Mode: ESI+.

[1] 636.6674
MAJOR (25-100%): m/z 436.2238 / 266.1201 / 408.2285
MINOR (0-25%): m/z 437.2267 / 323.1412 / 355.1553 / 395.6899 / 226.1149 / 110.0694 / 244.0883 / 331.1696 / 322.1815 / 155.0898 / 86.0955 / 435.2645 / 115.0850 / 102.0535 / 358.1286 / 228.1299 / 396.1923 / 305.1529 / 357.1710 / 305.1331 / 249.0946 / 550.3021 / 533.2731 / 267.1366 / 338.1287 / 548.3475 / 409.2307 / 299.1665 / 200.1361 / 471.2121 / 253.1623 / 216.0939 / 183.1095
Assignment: By mass alone: 115.0850 C5H11N2O+, 102.0535 C4H8NO2+, 86.0955 C5H12N+. No confident formula. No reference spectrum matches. RT 4.0 min.

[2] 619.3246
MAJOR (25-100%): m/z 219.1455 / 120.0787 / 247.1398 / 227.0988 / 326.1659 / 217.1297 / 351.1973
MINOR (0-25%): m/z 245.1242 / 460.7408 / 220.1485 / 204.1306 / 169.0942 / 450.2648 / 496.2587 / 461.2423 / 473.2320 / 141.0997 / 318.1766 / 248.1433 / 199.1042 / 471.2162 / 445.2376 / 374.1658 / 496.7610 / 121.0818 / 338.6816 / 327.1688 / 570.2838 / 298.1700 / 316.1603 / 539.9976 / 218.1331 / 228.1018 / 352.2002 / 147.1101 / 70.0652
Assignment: Ion formula probably C33H43N6O6+. Estimated probability 0.69. RT 4.0 min.
Fragment ions: m/z 374.1658 C19H24N3O5+ | m/z 326.1659 C22H20N3+ | m/z 316.1603 C12H22N5O5+ | m/z 298.1700 C9H24N5O6+ | m/z 247.1398 C9H19N4O4+ | m/z 245.1242 C9H17N4O4+ | m/z 227.0988 C5H15N4O6+ | m/z 219.1455 C8H19N4O3+ | m/z 217.1297 C8H17N4O3+ | m/z 199.1042 C4H15N4O5+ | m/z 120.0787 C8H10N+ | m/z 70.0652 C4H8N+

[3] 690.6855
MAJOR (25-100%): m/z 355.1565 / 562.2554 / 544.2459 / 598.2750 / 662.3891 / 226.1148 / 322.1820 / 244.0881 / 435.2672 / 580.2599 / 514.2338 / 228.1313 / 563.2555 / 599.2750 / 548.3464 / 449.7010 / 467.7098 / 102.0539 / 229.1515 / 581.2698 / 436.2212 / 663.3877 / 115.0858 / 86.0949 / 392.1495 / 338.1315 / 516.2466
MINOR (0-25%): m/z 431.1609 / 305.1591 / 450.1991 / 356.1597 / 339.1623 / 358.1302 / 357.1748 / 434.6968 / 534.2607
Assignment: By mass alone: 115.0858 C5H11N2O+, 102.0539 C4H8NO2+, 86.0949 C5H12N+. Often a marker: 86.0949 (leucine or isoleucine immonium); isomers are possible. No confident formula. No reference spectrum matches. RT 4.1 min.

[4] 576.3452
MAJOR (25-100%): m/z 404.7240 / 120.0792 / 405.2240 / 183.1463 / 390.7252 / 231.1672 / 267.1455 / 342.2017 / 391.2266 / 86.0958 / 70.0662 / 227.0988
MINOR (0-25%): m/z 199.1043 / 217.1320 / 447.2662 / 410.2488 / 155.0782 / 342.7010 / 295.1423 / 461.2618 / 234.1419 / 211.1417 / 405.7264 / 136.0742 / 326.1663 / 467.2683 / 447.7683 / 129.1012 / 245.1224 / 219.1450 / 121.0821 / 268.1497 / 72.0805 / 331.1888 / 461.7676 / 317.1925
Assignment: By mass alone: 86.0958 C5H12N+, 72.0805 C4H10N+, 70.0662 C4H8N+. Often a marker: 86.0958 (leucine or isoleucine immonium), 70.0662 (proline immonium); isomers are possible. No confident formula. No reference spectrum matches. RT 4.1 min.

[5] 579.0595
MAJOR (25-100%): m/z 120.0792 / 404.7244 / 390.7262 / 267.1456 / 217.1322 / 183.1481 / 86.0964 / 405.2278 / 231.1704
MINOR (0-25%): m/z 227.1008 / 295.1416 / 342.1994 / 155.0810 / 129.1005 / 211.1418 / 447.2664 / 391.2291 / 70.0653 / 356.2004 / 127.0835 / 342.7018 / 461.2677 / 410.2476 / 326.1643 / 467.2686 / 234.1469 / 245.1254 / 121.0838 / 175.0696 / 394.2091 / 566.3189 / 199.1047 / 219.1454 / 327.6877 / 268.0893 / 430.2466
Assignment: By mass alone: 86.0964 C5H12N+, 70.0653 C4H8N+. Often a marker: 86.0964 (leucine or isoleucine immonium), 70.0653 (proline immonium); isomers are possible. No confident formula. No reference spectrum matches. RT 4.1 min.

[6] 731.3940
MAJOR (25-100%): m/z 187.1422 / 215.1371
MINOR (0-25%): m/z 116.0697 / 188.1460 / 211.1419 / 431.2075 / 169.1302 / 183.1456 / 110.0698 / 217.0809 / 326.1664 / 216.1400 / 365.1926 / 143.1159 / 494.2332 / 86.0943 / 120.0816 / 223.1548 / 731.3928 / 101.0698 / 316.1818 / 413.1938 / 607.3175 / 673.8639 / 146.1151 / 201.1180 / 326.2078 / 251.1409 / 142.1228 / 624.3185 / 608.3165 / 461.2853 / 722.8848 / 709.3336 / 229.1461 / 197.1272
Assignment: By mass alone: 116.0697 C5H10NO2+, 101.0698 C4H9N2O+, 86.0943 C5H12N+. No confident formula. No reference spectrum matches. RT 4.1 min.

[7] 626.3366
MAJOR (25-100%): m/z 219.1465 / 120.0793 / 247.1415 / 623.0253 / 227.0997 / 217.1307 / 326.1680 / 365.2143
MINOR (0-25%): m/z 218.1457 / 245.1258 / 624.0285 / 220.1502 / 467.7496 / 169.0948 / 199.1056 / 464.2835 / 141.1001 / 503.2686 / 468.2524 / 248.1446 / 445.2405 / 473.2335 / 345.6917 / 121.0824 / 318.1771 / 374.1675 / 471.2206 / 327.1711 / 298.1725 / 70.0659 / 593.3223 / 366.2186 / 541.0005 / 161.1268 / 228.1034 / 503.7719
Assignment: Mass differences fit C6H10O5 to 464.2835. By mass alone: 70.0659 C4H8N+. No confident formula. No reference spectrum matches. RT 4.1 min.

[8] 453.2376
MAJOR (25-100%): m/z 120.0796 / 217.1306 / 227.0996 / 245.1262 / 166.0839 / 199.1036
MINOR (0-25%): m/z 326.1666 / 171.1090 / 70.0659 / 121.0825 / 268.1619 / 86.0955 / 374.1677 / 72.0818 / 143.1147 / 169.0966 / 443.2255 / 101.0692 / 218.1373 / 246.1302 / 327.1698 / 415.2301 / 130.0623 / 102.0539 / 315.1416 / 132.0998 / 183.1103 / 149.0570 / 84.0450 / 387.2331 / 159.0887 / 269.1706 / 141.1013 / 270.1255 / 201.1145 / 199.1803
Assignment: By mass alone: 102.0539 C4H8NO2+, 101.0692 C4H9N2O+, 86.0955 C5H12N+, 84.0450 C4H6NO+, 72.0818 C4H10N+, 70.0659 C4H8N+. No confident formula. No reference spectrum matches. RT 4.1 min.

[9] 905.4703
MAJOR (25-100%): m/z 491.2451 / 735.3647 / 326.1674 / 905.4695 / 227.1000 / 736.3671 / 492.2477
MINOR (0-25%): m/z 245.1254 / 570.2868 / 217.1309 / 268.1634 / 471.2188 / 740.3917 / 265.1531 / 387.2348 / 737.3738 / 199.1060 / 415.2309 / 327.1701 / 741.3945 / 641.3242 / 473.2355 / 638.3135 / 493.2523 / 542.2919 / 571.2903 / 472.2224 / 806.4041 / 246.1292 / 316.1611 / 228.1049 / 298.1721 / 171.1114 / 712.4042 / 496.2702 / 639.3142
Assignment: Tentatively CC(NC(=O)C(NC(=O)C(N)Cc1ccccc1)C(C)C)C(=O)N1CCCC1C(=O)NC(Cc1ccccc1)C(=O)N1CCCC1C(=O)NC(CCC(=O)O)C(=O)NC(C(=O)O)C(C)C or a related isomer (C46H64N8O11, [M+H]+). This scan alone may not settle the call. Estimated probability 0.56. RT 4.2 min.
Structure candidates for C46H64N8O11 [M+H]+, most likely first: CC(NC(=O)C(NC(=O)C(N)Cc1ccccc1)C(C)C)C(=O)N1CCCC1C(=O)NC(Cc1ccccc1)C(=O)N1CCCC1C(=O)NC(CCC(=O)O)C(=O)NC(C(=O)O)C(C)C (0.56) | not listed (0.44)

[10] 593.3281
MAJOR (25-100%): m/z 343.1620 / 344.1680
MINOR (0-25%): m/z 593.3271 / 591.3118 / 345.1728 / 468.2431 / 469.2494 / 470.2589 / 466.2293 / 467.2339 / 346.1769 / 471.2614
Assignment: Ion C33H45N4O6+, likely [M+H]+ of C33H44N4O6; structure open. Estimated probability 0.88. RT 4.2 min.
Fragment ions: m/z 593.3271 precursor | m/z 470.2589 C26H36N3O5+ (loss of C7H9NO) | m/z 469.2494 C30H33N2O3+ (loss of C3H12N2O3) | m/z 468.2431 C26H34N3O5+ (loss of C7H11NO) | m/z 467.2339 C30H31N2O3+ (loss of C3H14N2O3) | m/z 466.2293 C26H32N3O5+ (loss of C7H13NO)
Structure candidates for C33H44N4O6 [M+H]+, most likely first: CCC1=C(C)C(=O)NC1CC1=NC(=Cc2[nH]c(CC3NC(=O)C(CC)C3C)c(C)c2CCC(=O)O)C(CCC(=O)O)=C1C (in silico) (0.12) | CCC=C(C)C(Cc1[nH]c(C=C2N=C(CC3NC(=O)C(C)=C3CC)C(C)=C2CCC(=O)O)c(CCC(=O)O)c1C)NC=O (0.04) | not listed (0.84)

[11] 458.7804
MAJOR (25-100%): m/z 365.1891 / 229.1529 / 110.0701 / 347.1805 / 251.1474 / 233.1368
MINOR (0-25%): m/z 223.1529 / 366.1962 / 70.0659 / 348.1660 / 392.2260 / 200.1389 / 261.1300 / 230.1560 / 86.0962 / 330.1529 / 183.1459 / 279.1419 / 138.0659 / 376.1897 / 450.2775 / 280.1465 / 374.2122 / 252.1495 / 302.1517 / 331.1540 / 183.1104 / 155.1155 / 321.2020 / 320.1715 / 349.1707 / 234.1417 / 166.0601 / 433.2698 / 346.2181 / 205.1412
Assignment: By mass alone: 86.0962 C5H12N+, 70.0659 C4H8N+. Often a marker: 70.0659 (proline immonium); isomers are possible. No confident formula. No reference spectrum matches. RT 4.2 min.

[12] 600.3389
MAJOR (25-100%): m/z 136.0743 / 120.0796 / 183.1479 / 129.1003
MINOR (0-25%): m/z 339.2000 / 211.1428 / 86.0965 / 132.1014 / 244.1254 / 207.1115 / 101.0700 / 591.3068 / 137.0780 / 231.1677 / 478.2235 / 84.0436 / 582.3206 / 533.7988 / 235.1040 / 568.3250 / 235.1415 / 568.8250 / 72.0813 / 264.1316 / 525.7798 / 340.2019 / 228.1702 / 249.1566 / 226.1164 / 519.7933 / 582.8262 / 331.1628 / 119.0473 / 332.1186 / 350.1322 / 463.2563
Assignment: By mass alone: 101.0700 C4H9N2O+, 86.0965 C5H12N+, 72.0813 C4H10N+. Often a marker: 86.0965 (leucine or isoleucine immonium); isomers are possible. No confident formula. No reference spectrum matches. RT 4.2 min.

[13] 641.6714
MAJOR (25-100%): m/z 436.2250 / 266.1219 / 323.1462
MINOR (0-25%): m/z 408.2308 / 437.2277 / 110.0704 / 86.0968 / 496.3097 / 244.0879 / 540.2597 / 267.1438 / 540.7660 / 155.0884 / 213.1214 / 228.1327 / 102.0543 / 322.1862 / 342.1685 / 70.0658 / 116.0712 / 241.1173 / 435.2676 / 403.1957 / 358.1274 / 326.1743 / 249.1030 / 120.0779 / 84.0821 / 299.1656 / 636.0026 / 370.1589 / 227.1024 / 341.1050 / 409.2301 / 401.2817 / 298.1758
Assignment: By mass alone: 116.0712 C5H10NO2+, 102.0543 C4H8NO2+, 86.0968 C5H12N+, 84.0821 C5H10N+, 70.0658 C4H8N+. Often a marker: 86.0968 (leucine or isoleucine immonium); isomers are possible. No confident formula. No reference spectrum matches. RT 4.2 min.

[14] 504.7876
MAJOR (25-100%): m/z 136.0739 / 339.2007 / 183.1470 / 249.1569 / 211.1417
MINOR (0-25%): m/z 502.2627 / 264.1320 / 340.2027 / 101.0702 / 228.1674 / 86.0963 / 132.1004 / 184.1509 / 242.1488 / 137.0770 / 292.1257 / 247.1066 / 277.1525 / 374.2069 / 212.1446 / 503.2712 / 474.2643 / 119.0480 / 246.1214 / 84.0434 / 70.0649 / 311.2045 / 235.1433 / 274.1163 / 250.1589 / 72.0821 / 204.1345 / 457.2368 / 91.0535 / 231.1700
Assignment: By mass alone: 101.0702 C4H9N2O+, 86.0963 C5H12N+. No confident formula. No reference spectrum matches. RT 4.3 min.

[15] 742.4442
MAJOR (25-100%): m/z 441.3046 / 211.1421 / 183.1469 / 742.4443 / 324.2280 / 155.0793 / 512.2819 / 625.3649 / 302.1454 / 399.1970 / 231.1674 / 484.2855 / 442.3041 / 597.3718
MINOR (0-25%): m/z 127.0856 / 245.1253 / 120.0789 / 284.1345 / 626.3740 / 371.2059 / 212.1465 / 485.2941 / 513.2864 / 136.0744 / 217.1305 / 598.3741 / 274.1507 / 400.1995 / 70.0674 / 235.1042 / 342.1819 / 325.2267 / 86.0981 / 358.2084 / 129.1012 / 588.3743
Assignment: Tentatively CCC(C)C(NC(=O)C1CCCN1C(=O)C(Cc1ccccc1)NC(=O)C1CCCN1C(=O)CN)C(=O)NC(CC(C)C)C(=O)NC(C(=O)O)C(C)C or a related isomer (C38H59N7O8, [M+H]+). Class: Polypeptides. Estimated probability 0.52. RT 4.3 min.
Fragment ions: m/z 742.4443 precursor | m/z 325.2267 C21H29N2O+ | m/z 274.1507 C10H20N5O4+ | m/z 231.1674 C11H23N2O3+ | m/z 211.1421 C11H19N2O2+ | m/z 136.0744 C8H10NO+ | m/z 129.1012 C6H13N2O+ | m/z 127.0856 C6H11N2O+ | m/z 120.0789 C8H10N+
Structure candidates for C38H59N7O8 [M+H]+, most likely first: CCC(C)C(NC(=O)C(NC(=O)C1CCCN1C(=O)C(Cc1ccccc1)NC(=O)C1CCCN1C(=O)CN)C(C)CC)C(=O)NC(C(=O)O)C(C)C (0.30) | CCC(C)C(NC(=O)C1CCCN1C(=O)C(Cc1ccccc1)NC(=O)C1CCCN1C(=O)CN)C(=O)NC(CC(C)C)C(=O)NC(C(=O)O)C(C)C (0.25) | not listed (0.45)

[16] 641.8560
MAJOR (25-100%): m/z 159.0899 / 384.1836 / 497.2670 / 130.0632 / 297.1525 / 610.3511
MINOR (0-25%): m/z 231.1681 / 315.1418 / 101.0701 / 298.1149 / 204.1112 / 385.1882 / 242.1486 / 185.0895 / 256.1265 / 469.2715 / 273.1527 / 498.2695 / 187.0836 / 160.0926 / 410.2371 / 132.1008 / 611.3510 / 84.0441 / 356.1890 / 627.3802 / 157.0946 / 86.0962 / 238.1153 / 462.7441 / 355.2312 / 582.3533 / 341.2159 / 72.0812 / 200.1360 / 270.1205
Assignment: By mass alone: 101.0701 C4H9N2O+, 86.0962 C5H12N+, 72.0812 C4H10N+. No confident formula. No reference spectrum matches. RT 4.3 min.

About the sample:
Organism: Mus musculus
Mass spectrometer: impact
Run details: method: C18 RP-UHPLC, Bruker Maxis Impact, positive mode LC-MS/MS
